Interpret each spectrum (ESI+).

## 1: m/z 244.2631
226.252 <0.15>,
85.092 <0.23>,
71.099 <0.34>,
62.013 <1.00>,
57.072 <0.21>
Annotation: Likely formula C15H33NO ([M+H]+, ion C15H34NO+). Much of the strong signal is not assigned to this ion. RT 352 s.

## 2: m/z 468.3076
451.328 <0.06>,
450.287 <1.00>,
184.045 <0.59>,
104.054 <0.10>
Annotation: Ion formula probably C22H47NO7P+. A better scan would help confirm this. Much of the strong signal is not assigned to this ion. RT 358 s.

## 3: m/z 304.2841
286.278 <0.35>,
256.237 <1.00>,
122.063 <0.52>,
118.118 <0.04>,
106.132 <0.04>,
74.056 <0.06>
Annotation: Ion formula probably C17H38NO3+. A better scan would help confirm this. Much of the strong signal is not assigned to this ion. RT 375 s.

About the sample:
Organism: Homo sapiens
Extract: modified Folch chloroform/methanol
Material: plasma
Method: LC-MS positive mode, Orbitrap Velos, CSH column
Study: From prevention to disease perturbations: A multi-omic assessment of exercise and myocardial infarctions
